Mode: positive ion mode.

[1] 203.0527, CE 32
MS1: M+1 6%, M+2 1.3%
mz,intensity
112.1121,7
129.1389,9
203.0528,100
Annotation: Ion formula probably C6H12NaO6+. A better scan would help confirm this. RT = 40 s

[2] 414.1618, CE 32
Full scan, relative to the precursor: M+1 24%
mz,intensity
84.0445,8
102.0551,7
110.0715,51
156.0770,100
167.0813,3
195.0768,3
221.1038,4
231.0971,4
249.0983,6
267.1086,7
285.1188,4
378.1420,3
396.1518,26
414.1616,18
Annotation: Tentatively NC(CCC(=O)O)C(=O)NC(CCC(=O)O)C(=O)NC(Cc1cnc[nH]1)C(=O)O or a related isomer (C16H23N5O8, [M+H]+). RT = 39 s.
Assigned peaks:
84.0445 = C4H6NO+
102.0551 = C4H8NO2+
110.0715 = C5H8N3+
156.0770 = C6H10N3O2+
221.1038 = C10H13N4O2+ loss of C6H11NO6
231.0971 = C9H15N2O5+ loss of C7H9N3O3
249.0983 = C11H13N4O3+ loss of C5H11NO5
285.1188 = C11H17N4O5+ loss of C5H7NO3
396.1518 = C16H22N5O7+ loss of H2O
414.1616 = precursor
Chance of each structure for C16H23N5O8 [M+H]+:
NC(CCC(=O)O)C(=O)NC(CCC(=O)O)C(=O)NC(Cc1cnc[nH]1)C(=O)O: 64%
none of these: 36%

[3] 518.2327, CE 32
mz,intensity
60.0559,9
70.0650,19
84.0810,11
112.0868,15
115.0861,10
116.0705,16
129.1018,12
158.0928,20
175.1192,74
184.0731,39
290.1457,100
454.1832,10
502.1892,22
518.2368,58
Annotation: Low-mass fragments fit 158.0928 C6H12N3O2+, 116.0705 C5H10NO2+, 115.0861 C5H11N2O+, 112.0868 C5H10N3+, 84.0810 C5H10N+, 70.0650 C4H8N+. Formula: undetermined. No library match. RT = 41 s

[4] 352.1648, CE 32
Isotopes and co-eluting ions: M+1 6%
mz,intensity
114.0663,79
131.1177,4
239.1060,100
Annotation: Low-mass fragments fit 114.0663 C4H8N3O+. Tentative formulas, best first: C20H22N3O3+ 0.16. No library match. RT = 40 s

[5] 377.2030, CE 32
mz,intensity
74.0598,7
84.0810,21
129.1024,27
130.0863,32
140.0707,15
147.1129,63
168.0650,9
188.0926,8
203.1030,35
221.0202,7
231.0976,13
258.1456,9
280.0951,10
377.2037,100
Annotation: Tentatively TEK, CC(O)C(N)C(=O)NC(CCC(=O)O)C(=O)NC(CCCCN)C(=O)O or a related isomer (C15H28N4O7, [M+H]+). Class: Polypeptides. RT = 40 s.
Assigned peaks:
74.0598 = C3H8NO+
84.0810 = C5H10N+
129.1024 = C6H13N2O+
130.0863 = C6H12NO2+
140.0707 = C7H10NO2+
147.1129 = C6H15N2O2+
168.0650 = C8H10NO3+
188.0926 = C8H14NO4+ loss of C7H15N3O3
203.1030 = C8H15N2O4+ loss of C7H14N2O3
231.0976 = C9H15N2O5+ loss of C6H14N2O2
258.1456 = C11H20N3O4+ loss of C4H9NO3
377.2037 = precursor
Chance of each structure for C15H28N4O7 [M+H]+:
TEK, CC(O)C(N)C(=O)NC(CCC(=O)O)C(=O)NC(CCCCN)C(=O)O: 28%
none of these: 72%

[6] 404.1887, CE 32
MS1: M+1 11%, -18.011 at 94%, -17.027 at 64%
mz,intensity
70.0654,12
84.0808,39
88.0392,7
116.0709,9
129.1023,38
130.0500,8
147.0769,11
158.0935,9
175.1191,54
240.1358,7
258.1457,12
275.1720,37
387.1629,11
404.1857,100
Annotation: Precursor loses NH3 to 387.1629. Low-mass fragments fit 147.0769 C5H11N2O3+, 130.0500 C5H8NO3+, 129.1023 C6H13N2O+, 116.0709 C5H10NO2+, 88.0392 C3H6NO2+, 84.0808 C5H10N+, 70.0654 C4H8N+. Tentative formulas, best first: C14H26N7O7+ 0.33. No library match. RT = 39 s

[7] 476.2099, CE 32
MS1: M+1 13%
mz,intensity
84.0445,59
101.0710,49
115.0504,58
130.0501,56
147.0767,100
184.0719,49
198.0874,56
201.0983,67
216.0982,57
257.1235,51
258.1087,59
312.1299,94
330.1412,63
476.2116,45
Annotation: Tentative formulas, best first: C17H30N7O9+ 0.63. Top candidate: [M+H]+ of C17H29N7O9. If C17H30N7O9+: peaks explained: 330.1412 C12H20N5O6+, 258.1087 C10H16N3O5+, 257.1235 C9H21O8+, 216.0982 C8H14N3O4+, 201.0983 C7H13N4O3+, 198.0874 C8H12N3O3+, 184.0719 C7H10N3O3+, 147.0767 C5H11N2O3+, 130.0501 C5H8NO3+, 115.0504 C4H7N2O2+, 101.0710 C4H9N2O+, 84.0445 C4H6NO+. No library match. RT = 43 s

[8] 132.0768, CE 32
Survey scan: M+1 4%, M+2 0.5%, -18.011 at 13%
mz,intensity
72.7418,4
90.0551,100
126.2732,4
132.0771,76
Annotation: Ion C4H10N3O2+, likely [M+H]+ of C4H9N3O2; structure open. A better scan would help confirm this. RT = 45 s.
Assigned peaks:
90.0551 = C3H8NO2+ loss of CH2N2
132.0771 = precursor
Chance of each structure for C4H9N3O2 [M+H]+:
Creatine, CN(CC(=O)O)C(=N)N: 32%
2-carbamimidamidopropanoic acid, CC(NC(=N)N)C(=O)O: 3%
none of these: 65%

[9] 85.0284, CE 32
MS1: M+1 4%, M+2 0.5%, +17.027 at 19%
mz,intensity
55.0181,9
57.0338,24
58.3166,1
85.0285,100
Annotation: Ion formula C4H5O2+; adduct and structure open. May be an in-source fragment. RT = 41 s.
Assigned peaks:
55.0181 = C3H3O+ loss of CH2O
57.0338 = C3H5O+ loss of CO
85.0285 = precursor

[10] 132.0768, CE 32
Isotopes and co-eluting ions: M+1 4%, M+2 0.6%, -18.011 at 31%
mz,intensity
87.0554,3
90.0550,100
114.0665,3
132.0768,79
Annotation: [M+H]+ of C4H9N3O2, probably Creatine, CN(CC(=O)O)C(=N)N. RT = 41 s.
Assigned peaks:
90.0550 = C3H8NO2+ loss of CH2N2
132.0768 = precursor
Chance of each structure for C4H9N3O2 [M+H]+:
Creatine, CN(CC(=O)O)C(=N)N: 86%
none of these: 14%

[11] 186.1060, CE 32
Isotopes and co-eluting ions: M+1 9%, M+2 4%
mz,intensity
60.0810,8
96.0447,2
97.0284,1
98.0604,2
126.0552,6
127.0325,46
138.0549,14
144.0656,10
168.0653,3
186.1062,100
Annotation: Ion formula probably C8H16N3S+. RT = 46 s.
Assigned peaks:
60.0810 = C3H10N+ loss of C5H6N2S
127.0325 = C5H7N2S+ loss of C3H9N
186.1062 = precursor

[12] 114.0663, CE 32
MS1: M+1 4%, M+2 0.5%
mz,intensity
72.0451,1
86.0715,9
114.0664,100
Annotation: Ion formula C4H8N3O+; adduct and structure open. May be an in-source fragment. RT = 40 s.
Assigned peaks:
72.0451 = C3H6NO+ loss of CH2N2
86.0715 = C3H8N3+ loss of CO
114.0664 = precursor

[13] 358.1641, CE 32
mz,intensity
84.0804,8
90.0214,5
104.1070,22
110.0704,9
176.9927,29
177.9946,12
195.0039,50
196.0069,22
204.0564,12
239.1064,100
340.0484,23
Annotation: Low-mass fragments fit 104.1070 C5H14NO+, 84.0804 C5H10N+. Formula: undetermined. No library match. RT = 40 s

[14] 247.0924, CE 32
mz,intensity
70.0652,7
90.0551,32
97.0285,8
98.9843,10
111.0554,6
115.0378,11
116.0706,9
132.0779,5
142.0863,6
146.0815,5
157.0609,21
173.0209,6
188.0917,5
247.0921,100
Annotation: Ion C9H15N2O6+, likely [M+H]+ of C9H14N2O6; structure open. The spectrum may be mixed. RT = 44 s.
Assigned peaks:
70.0652 = C4H8N+ loss of C5H7NO6
90.0551 = C3H8NO2+ loss of C6H7NO4
97.0285 = C5H5O2+ loss of C4H10N2O4
111.0554 = C5H7N2O+ loss of C4H8O5
116.0706 = C5H10NO2+ loss of C4H5NO4
142.0863 = C7H12NO2+ loss of C2H3NO4
146.0815 = C6H12NO3+ loss of C3H3NO3
157.0609 = C6H9N2O3+ loss of C3H6O3
188.0917 = C8H14NO4+ loss of CHNO2
247.0921 = precursor
Chance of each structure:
5,6-Dihydrouridine, O=C1CCN(C2OC(CO)C(O)C2O)C(=O)N1 as [M+H]+: 46%
NC(=O)CC(NC1OC(CO)C(O)C1O)C(=O)O as [M+H-H2O]+: 27%
NC(CC(=O)NC1OC(CO)C(O)C1O)C(=O)O as [M+H-H2O]+ (in silico): 4%
none of these: 23%

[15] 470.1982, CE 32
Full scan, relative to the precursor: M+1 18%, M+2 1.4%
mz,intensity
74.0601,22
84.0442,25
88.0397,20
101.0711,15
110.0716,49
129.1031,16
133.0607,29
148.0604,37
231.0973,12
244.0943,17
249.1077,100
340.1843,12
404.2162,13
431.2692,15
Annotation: Tentative formulas, best first: C17H32N3O12+ 0.62. Top candidate: [M+H]+ of C17H31N3O12. If C17H32N3O12+: fragments: 249.1077 C9H17N2O6+, 231.0973 C9H15N2O5+, 148.0604 C5H10NO4+, 133.0607 C4H9N2O3+, 129.1031 C6H13N2O+, 110.0716 C5H8N3+, 101.0711 C4H9N2O+, 88.0397 C3H6NO2+, 84.0442 C4H6NO+, 74.0601 C3H8NO+. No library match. RT = 45 s

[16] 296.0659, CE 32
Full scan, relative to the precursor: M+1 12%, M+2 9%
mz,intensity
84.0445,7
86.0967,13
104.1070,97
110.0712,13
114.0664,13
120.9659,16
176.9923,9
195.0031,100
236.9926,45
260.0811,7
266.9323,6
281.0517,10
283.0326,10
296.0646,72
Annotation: Ion formula C8H20KNO6P+; adduct and structure open. A better scan would help confirm this. RT = 40 s.
Assigned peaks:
84.0445 = C4H6NO+
86.0967 = C5H12N+
104.1070 = C5H14NO+ loss of C3H6KO5P
236.9926 = C5H11KO6P+ loss of C3H9N
296.0646 = precursor

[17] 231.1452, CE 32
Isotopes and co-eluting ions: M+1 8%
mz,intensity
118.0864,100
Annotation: Ion formula C9H19N4O3+; adduct and structure open. A better scan would help confirm this. RT = 40 s.
Assigned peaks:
118.0864 = C5H12NO2+ loss of C4H7N3O

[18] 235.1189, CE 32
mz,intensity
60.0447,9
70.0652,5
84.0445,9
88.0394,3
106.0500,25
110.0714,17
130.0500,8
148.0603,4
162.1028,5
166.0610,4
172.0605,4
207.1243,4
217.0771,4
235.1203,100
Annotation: Ion formula C11H15N4O2+; adduct and structure open. The spectrum may be mixed. RT = 43 s.
Assigned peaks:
60.0447 = C2H6NO+ loss of C9H9N3O
70.0652 = C4H8N+ loss of C7H7N3O2
84.0445 = C4H6NO+ loss of C7H9N3O
88.0394 = C3H6NO2+ loss of C8H9N3
110.0714 = C5H8N3+ loss of C6H7NO2
162.1028 = C9H12N3+ loss of C2H3NO2
166.0610 = C7H8N3O2+ loss of C4H7N
207.1243 = C10H15N4O+ loss of CO
235.1203 = precursor

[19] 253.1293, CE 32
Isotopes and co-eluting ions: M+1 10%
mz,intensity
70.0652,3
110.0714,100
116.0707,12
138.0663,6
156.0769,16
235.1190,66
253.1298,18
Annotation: Tentatively Histidylproline, NC(Cc1c[nH]cn1)C(=O)N1CCCC1C(=O)O or a related isomer (C11H16N4O3, [M+H]+). Class: Carboxylic acids and derivatives. RT = 42 s.
Assigned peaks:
110.0714 = C5H8N3+ loss of C6H9NO3
116.0707 = C5H10NO2+ loss of C6H7N3O
138.0663 = C6H8N3O+ loss of C5H9NO2
156.0769 = C6H10N3O2+ loss of C5H7NO
235.1190 = C11H15N4O2+ loss of H2O
253.1298 = precursor
Chance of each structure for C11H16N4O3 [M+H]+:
Histidylproline, NC(Cc1c[nH]cn1)C(=O)N1CCCC1C(=O)O: 54%
Pro-His, O=C(O)C(Cc1cnc[nH]1)NC(=O)C1CCCN1: 3%
none of these: 43%

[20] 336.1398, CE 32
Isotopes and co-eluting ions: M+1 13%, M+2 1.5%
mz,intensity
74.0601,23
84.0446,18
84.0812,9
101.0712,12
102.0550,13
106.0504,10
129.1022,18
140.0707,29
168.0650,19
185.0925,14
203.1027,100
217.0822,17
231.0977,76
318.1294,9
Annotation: Tentatively Thr-Glu-Ser, CC(O)C(N)C(=O)NC(CCC(=O)O)C(=O)NC(CO)C(=O)O or a related isomer (C12H21N3O8, [M+H]+). RT = 46 s.
Assigned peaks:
74.0601 = C3H8NO+
84.0446 = C4H6NO+
84.0812 = C5H10N+
101.0712 = C4H9N2O+
102.0550 = C4H8NO2+
106.0504 = C3H8NO3+
129.1022 = C6H13N2O+
140.0707 = C7H10NO2+ loss of C5H12N2O6
168.0650 = C8H10NO3+ loss of C4H12N2O5
185.0925 = C8H13N2O3+ loss of C4H9NO5
203.1027 = C8H15N2O4+ loss of C4H7NO4
217.0822 = C8H13N2O5+ loss of C4H9NO3
231.0977 = C9H15N2O5+ loss of C3H7NO3
318.1294 = C12H20N3O7+ loss of H2O
Chance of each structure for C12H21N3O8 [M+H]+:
Thr-Glu-Ser, CC(O)C(N)C(=O)NC(CCC(=O)O)C(=O)NC(CO)C(=O)O: 38%
none of these: 62%

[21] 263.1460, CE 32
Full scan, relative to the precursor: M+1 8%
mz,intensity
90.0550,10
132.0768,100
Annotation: Ion formula C8H19N6O4+; adduct and structure open. RT = 42 s.
Assigned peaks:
90.0550 = C3H8NO2+ loss of C5H11N5O2
132.0768 = C4H10N3O2+ loss of C4H9N3O2

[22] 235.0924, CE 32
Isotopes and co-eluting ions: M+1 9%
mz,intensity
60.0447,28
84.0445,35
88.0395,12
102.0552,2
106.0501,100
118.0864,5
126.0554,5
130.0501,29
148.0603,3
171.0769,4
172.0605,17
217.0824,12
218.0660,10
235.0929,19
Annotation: [M+H]+ of C8H14N2O6, probably NC(CCC(=O)NC(CO)C(=O)O)C(=O)O. RT = 40 s.
Assigned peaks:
60.0447 = C2H6NO+ loss of C6H9NO5
84.0445 = C4H6NO+ loss of C4H9NO5
88.0395 = C3H6NO2+ loss of C5H9NO4
106.0501 = C3H8NO3+ loss of C5H7NO3
118.0864 = C5H12NO2+ loss of C3H3NO4
126.0554 = C6H8NO2+ loss of C2H7NO4
130.0501 = C5H8NO3+ from *C(=O)CCC(N)C(=O)O
172.0605 = C7H10NO4+ loss of CH5NO2
217.0824 = C8H13N2O5+ loss of H2O
218.0660 = C8H12NO6+ loss of NH3
235.0929 = precursor
Chance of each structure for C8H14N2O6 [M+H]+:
NC(CCC(=O)NC(CO)C(=O)O)C(=O)O: 77%
none of these: 23%

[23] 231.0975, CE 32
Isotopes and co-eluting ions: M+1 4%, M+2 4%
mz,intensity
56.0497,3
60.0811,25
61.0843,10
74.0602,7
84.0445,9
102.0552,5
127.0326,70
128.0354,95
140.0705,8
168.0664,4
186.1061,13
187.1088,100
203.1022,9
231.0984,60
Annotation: Ion formula C9H15N2O5+; adduct and structure open. A better scan would help confirm this. RT = 45 s

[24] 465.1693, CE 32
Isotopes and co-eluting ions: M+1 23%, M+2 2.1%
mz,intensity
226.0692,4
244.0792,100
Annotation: Ion formula probably C16H30N2NaO12+. RT = 44 s.
Assigned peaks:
244.0792 = C8H15NNaO6+

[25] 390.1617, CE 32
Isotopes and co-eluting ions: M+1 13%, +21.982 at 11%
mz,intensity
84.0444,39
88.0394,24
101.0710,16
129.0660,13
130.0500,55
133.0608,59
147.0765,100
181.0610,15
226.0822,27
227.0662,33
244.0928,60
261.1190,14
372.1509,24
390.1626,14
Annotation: Tentatively Asp-Gln-Gln, NC(=O)CCC(NC(=O)C(CCC(N)=O)NC(=O)C(N)CC(=O)O)C(=O)O or a related isomer (C14H23N5O8, [M+H]+). RT = 43 s.
Assigned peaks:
84.0444 = C4H6NO+
88.0394 = C3H6NO2+
101.0710 = C4H9N2O+
129.0660 = C5H9N2O2+
130.0500 = C5H8NO3+
133.0608 = C4H9N2O3+
147.0765 = C5H11N2O3+
181.0610 = C8H9N2O3+
226.0822 = C9H12N3O4+ loss of C5H12N2O4
227.0662 = C9H11N2O5+ loss of C5H13N3O3
244.0928 = C9H14N3O5+ loss of C5H10N2O3
261.1190 = C9H17N4O5+ loss of C5H7NO3
372.1509 = C14H22N5O7+ loss of H2O
390.1626 = precursor

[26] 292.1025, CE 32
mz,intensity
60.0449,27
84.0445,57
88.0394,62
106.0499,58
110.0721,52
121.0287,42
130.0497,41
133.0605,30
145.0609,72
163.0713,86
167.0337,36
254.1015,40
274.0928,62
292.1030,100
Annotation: Ion formula C11H18NO8+; adduct and structure open. The spectrum may be mixed. RT = 43 s.
Assigned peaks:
60.0449 = C2H6NO+
84.0445 = C4H6NO+
88.0394 = C3H6NO2+
106.0499 = C3H8NO3+ loss of C8H10O5
121.0287 = C7H5O2+ loss of C4H13NO6
130.0497 = C5H8NO3+ loss of C6H10O5
167.0337 = C8H7O4+ loss of C3H11NO4
274.0928 = C11H16NO7+ loss of H2O
292.1030 = precursor

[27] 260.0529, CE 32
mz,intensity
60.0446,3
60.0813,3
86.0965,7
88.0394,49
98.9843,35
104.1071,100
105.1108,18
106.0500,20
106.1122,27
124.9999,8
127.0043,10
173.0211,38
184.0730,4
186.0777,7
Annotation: [M+H]+ of C6H14NO8P, probably glycero-3-phosphoserine, NC(COP(=O)(O)OCC(O)CO)C(=O)O. Class: Glycerophospholipids. The spectrum may be mixed. RT = 40 s.
Assigned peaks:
86.0965 = C5H12N+ loss of CH3O8P
88.0394 = C3H6NO2+ loss of C3H9O6P
98.9843 = H4O4P+ loss of C6H11NO4
104.1071 = C5H14NO+ loss of CHO7P
106.0500 = C3H8NO3+ loss of C3H7O5P
124.9999 = C2H6O4P+ loss of C4H9NO4
173.0211 = C3H10O6P+ loss of C3H5NO2
Chance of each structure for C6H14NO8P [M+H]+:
glycero-3-phosphoserine, NC(COP(=O)(O)OCC(O)CO)C(=O)O: 74%
NC(COP(=O)(O)OC(CO)CO)C(=O)O: 5%
none of these: 21%

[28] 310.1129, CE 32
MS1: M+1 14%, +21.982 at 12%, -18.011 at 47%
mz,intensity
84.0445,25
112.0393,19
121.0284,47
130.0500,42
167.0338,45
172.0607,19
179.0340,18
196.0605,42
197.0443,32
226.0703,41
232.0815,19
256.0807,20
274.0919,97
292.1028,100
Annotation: Tentatively N-acetylneuraminate, CC(=O)NC1C(O)CC(O)(C(=O)O)OC1C(O)C(O)CO (C11H19NO9, [M+H]+). RT = 42 s.
Assigned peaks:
84.0445 = C4H6NO+
112.0393 = C5H6NO2+ loss of C6H14O7
121.0284 = C7H5O2+ loss of C4H15NO7
130.0500 = C5H8NO3+ loss of C6H12O6
167.0338 = C8H7O4+ loss of C3H13NO5
172.0607 = C7H10NO4+ loss of C4H10O5
179.0340 = C9H7O4+ loss of C2H13NO5
196.0605 = C9H10NO4+ loss of C2H10O5
197.0443 = C9H9O5+ loss of C2H11NO4
226.0703 = C10H12NO5+ loss of CH8O4
232.0815 = C9H14NO6+ loss of C2H6O3
274.0919 = C11H16NO7+ loss of 2 H2O
292.1028 = C11H18NO8+ loss of H2O
Chance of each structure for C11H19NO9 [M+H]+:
N-acetylneuraminate, CC(=O)NC1C(O)CC(O)(C(=O)O)OC1C(O)C(O)CO: 62%
Aceneuramic acid, CC(=O)NC(C(O)CC(=O)C(=O)O)C(O)C(O)C(O)CO: 8%
CC(=O)NC(C(O)C(O)CO)C1OC(O)(C(=O)O)CC1O: 4%
CC(=O)NC1C(O)CC2(OC1C(O)C(O)CO)OC2(O)O: 3%
none of these: 23%

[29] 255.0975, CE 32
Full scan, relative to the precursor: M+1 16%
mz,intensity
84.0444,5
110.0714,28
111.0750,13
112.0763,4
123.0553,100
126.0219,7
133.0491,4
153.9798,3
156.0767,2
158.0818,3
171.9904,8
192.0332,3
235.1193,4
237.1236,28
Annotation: Likely Nicotinamide riboside, NC(=O)c1ccc[n+](C2OC(CO)C(O)C2O)c1 or a close isomer (C11H15N2O5, [M]+). RT = 44 s.
Assigned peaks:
84.0444 = C4H6NO+ loss of C7H9NO4
123.0553 = C6H7N2O+ loss of C5H8O4
Chance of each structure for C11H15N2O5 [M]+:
Nicotinamide riboside, NC(=O)c1ccc[n+](C2OC(CO)C(O)C2O)c1: 30%
none of these: 70%

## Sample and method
Species: Homo sapiens
Mass spectrometer: Thermo Q Exactive HF-X Orbitrap
Study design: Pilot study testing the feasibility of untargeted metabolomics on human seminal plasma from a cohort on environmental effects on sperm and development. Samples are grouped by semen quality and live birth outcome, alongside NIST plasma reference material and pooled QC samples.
Sample metadata: material: seminal plasma; birth outcome: Not-live birth; clinical group: normal semen quality; chromatography: Reversed phase; Acquity UPLC HSS T3 C18 (100 x 2.1mm, 1.8um)
Dataset: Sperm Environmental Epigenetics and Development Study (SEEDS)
